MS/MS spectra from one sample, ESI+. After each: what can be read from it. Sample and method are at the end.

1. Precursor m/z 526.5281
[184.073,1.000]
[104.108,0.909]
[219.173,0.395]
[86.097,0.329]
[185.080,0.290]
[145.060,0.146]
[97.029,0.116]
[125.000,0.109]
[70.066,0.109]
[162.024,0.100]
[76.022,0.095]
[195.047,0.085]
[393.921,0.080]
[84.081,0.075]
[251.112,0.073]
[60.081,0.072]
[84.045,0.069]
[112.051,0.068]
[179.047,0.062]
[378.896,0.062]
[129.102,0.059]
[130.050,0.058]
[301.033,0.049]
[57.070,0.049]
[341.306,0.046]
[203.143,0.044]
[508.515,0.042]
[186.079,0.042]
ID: By mass alone: 130.050 C5H8NO3+, 112.051 C4H6N3O+, 104.108 C5H14NO+, 97.029 C5H5O2+, 86.097 C5H12N+, 84.081 C5H10N+, 84.045 C4H6NO+, 70.066 C4H8N+, 60.081 C3H10N+.

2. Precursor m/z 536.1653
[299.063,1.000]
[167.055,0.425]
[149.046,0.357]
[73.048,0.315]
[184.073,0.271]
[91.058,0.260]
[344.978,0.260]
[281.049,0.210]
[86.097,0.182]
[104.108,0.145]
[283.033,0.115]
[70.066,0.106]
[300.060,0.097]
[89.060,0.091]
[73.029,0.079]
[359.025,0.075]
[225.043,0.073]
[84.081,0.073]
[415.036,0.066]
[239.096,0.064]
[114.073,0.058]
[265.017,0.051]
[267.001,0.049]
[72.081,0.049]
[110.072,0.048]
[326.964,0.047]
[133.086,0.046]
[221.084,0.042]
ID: By mass alone: 104.108 C5H14NO+, 89.060 C4H9O2+, 86.097 C5H12N+, 84.081 C5H10N+, 73.029 C3H5O2+, 70.066 C4H8N+.

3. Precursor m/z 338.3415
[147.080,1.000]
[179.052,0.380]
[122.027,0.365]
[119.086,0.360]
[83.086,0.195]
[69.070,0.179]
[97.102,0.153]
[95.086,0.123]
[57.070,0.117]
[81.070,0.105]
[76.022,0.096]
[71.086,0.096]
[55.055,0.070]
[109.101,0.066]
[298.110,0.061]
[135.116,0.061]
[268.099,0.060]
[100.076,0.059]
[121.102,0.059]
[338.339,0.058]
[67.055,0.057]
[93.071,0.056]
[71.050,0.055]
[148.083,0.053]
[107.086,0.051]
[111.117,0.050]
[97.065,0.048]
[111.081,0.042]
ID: Ion formula C22H44NO+; adduct and structure open.

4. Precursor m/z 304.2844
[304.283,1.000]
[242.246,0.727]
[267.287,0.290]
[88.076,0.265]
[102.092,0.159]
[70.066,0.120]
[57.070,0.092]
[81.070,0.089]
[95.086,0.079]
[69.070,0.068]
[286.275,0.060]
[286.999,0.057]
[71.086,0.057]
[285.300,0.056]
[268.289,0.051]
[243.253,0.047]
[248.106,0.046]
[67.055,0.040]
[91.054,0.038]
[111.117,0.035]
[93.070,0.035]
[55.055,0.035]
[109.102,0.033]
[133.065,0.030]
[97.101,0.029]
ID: By mass alone: 102.092 C5H12NO+, 95.086 C7H11+, 91.054 C7H7+, 88.076 C4H10NO+, 81.070 C6H9+, 71.086 C5H11+, 70.066 C4H8N+, 69.070 C5H9+, 67.055 C5H7+, 57.070 C4H9+.

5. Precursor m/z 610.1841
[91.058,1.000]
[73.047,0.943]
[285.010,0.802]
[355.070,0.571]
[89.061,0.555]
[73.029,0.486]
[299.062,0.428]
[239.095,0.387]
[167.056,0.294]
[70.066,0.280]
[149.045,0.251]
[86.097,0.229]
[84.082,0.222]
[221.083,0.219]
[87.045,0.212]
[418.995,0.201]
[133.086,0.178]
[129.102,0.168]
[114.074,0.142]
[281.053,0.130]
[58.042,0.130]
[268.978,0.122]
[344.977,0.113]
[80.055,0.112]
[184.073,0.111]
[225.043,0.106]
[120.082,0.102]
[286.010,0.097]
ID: By mass alone: 149.045 C5H9O5+, 120.082 C8H10N+, 89.061 C4H9O2+, 87.045 C4H7O2+, 86.097 C5H12N+, 84.082 C5H10N+, 70.066 C4H8N+.

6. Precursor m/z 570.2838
[70.066,1.000] <C4H8N+>
[88.040,0.883] <C3H6NO2+>
[86.097,0.869] <C5H12N+>
[73.029,0.640] <C3H5O2+>
[89.060,0.566] <C4H9O2+>
[129.102,0.541]
[84.081,0.495] <C5H10N+>
[136.062,0.425]
[98.984,0.396] <H4O4P+>
[110.072,0.389]
[106.050,0.379] <C3H8NO3+>
[72.081,0.367] <C4H10N+>
[91.055,0.356] <C7H7+>
[184.073,0.355] <C5H15NO4P+>
[93.070,0.325] <C7H9+>
[79.055,0.324] <C6H7+>
[67.055,0.304] <C5H7+>
[81.070,0.281] <C6H9+>
[105.070,0.271] <C8H9+>
[95.086,0.269] <C7H11+>
[120.080,0.250]
[84.044,0.239] <C4H6NO+>
[87.045,0.237] <C4H7O2+>
[60.045,0.209] <C2H6NO+>
[55.055,0.202] <C4H7+>
[131.085,0.198]
[97.029,0.194] <C5H5O2+>
[107.086,0.193] <C8H11+>
ID: Tentative composition C28H45NO9P+. This spectrum alone may not be enough to confirm it. Confidence 0.57.

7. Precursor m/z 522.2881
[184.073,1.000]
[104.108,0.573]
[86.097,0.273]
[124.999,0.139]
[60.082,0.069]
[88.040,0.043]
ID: By mass alone: 104.108 C5H14NO+, 86.097 C5H12N+, 60.082 C3H10N+.

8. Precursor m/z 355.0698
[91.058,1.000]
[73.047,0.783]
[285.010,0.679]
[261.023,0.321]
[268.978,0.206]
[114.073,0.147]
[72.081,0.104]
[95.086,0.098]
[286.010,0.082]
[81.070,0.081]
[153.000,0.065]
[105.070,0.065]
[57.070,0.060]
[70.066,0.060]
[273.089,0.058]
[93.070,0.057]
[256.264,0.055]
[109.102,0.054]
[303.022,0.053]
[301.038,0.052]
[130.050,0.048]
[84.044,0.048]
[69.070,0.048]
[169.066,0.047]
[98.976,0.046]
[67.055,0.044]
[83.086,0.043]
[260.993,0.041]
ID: Likely siloxane background ion. Confidence 0.95.

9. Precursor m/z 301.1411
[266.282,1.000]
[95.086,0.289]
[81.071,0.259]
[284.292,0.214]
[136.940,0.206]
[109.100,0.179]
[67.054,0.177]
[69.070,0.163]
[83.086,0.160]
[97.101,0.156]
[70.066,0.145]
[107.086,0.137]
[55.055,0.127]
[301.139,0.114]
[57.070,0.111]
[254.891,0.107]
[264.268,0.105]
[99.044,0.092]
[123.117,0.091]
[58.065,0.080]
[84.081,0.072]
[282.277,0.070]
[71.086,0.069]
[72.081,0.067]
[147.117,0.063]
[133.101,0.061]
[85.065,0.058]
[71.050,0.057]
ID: By mass alone: 147.117 C11H15+, 123.117 C9H15+, 107.086 C8H11+, 99.044 C5H7O2+, 97.101 C7H13+, 95.086 C7H11+, 85.065 C5H9O+, 84.081 C5H10N+, 83.086 C6H11+, 72.081 C4H10N+, 71.086 C5H11+, 71.050 C4H7O+, 70.066 C4H8N+, 69.070 C5H9+, 67.054 C5H7+, 58.065 C3H8N+, 57.070 C4H9+, 55.055 C4H7+.

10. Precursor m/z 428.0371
[136.062,1.000] <C5H6N5+>
[219.173,0.149]
[85.029,0.076] <C4H5O2+>
[97.029,0.061] <C5H5O2+>
[91.058,0.050]
[73.048,0.045]
ID: Likely Adenosine 5'-diphosphate, Nc1ncnc2c1ncn2C1OC(COP(=O)(O)OP(=O)(O)O)C(O)C1O or a close isomer (C10H15N5O10P2, [M+H]+). Class: Purine nucleotides. Confidence 0.71.
Candidates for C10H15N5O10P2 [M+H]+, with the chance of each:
- Adenosine 5'-diphosphate, Nc1ncnc2c1ncn2C1OC(COP(=O)(O)OP(=O)(O)O)C(O)C1O, p=35%
- Adenosine 3',5'-diphosphate, Nc1ncnc2c1ncn2C1OC(COP(=O)(O)O)C(OP(=O)(O)O)C1O, p=6%
- none of these, p=59%

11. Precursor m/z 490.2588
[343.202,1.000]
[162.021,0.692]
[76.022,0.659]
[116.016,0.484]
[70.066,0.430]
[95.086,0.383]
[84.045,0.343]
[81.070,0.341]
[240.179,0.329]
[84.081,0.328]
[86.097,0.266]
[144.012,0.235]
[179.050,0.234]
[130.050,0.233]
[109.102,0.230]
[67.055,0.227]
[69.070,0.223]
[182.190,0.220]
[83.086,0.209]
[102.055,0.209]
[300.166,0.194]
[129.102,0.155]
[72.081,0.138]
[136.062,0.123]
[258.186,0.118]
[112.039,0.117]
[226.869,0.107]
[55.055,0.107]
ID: By mass alone: 136.062 C5H6N5+, 130.050 C5H8NO3+, 112.039 C5H6NO2+, 109.102 C8H13+, 102.055 C4H8NO2+, 95.086 C7H11+, 86.097 C5H12N+, 84.081 C5H10N+, 84.045 C4H6NO+, 83.086 C6H11+, 81.070 C6H9+, 72.081 C4H10N+, 70.066 C4H8N+, 69.070 C5H9+, 67.055 C5H7+, 55.055 C4H7+.

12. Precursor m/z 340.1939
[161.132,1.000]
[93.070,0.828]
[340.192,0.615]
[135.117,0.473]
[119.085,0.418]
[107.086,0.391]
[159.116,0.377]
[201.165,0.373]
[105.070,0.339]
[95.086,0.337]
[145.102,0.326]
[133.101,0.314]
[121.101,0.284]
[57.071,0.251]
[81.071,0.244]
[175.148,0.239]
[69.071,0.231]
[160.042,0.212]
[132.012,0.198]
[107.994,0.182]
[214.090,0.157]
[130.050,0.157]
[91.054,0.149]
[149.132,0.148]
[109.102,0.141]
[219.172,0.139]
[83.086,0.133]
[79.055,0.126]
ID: By mass alone: 145.102 C11H13+, 135.117 C10H15+, 133.101 C10H13+, 130.050 C5H8NO3+, 109.102 C8H13+, 107.086 C8H11+, 105.070 C8H9+, 95.086 C7H11+, 93.070 C7H9+, 83.086 C6H11+, 81.071 C6H9+, 79.055 C6H7+, 69.071 C5H9+, 57.071 C4H9+.

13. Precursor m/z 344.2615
[240.267,1.000]
[344.261,0.785] <C19H38NO2S+ (precursor)>
[95.086,0.783] <C7H11+>
[69.070,0.713] <C5H9+>
[83.086,0.690] <C6H11+>
[81.071,0.580] <C6H9+>
[87.026,0.568] <C4H7S+>
[298.253,0.558]
[55.055,0.450] <C4H7+>
[67.055,0.403] <C5H7+>
[152.015,0.384]
[97.102,0.350] <C7H13+>
[109.102,0.350] <C8H13+>
[76.022,0.340] <C2H6NS+>
[57.071,0.317] <C4H9+>
[58.996,0.310] <C2H3S+>
[101.042,0.303] <C5H9S+>
[71.086,0.203] <C5H11+>
[116.053,0.196] <C5H10NS+>
[70.066,0.190] <C4H8N+>
[136.062,0.166]
[86.991,0.161] <C3H3OS+>
[255.215,0.146] <C16H31S+ loss of C3H7NO2>
[105.002,0.145] <C3H5O2S+>
[123.117,0.134] <C9H15+>
[193.005,0.128]
[98.985,0.128]
[88.022,0.124] <C3H6NS+>
ID: Likely formula C19H37NO2S ([M+H]+, ion C19H38NO2S+). Confidence 0.96.
Candidates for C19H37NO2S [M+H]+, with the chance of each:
- CCCCCCCCCCCCCCCC1NC(C(=O)O)CS1 (in silico), p=21%
- none of these, p=79%

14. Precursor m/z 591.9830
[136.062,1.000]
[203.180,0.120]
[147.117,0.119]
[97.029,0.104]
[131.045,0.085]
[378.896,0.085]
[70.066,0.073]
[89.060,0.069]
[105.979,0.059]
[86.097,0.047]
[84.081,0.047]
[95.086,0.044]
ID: By mass alone: 147.117 C11H15+, 136.062 C5H6N5+, 97.029 C5H5O2+, 89.060 C4H9O2+, 70.066 C4H8N+.

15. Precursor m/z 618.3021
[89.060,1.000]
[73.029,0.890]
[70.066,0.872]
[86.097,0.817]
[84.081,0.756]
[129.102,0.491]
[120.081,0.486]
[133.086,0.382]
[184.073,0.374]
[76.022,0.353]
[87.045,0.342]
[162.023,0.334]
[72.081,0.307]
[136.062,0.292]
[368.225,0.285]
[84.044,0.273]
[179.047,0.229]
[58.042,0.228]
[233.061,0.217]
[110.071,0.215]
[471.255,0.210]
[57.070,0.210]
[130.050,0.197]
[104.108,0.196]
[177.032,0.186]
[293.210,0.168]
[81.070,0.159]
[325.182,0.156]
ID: By mass alone: 136.062 C5H6N5+, 133.086 C6H13O3+, 130.050 C5H8NO3+, 104.108 C5H14NO+, 89.060 C4H9O2+, 87.045 C4H7O2+, 86.097 C5H12N+, 84.081 C5H10N+, 84.044 C4H6NO+, 81.070 C6H9+, 73.029 C3H5O2+, 72.081 C4H10N+, 70.066 C4H8N+, 57.070 C4H9+.

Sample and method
Study organism: Rattus norvegicus
Acquired on: Thermo Q Exactive HF-X Orbitrap
Method: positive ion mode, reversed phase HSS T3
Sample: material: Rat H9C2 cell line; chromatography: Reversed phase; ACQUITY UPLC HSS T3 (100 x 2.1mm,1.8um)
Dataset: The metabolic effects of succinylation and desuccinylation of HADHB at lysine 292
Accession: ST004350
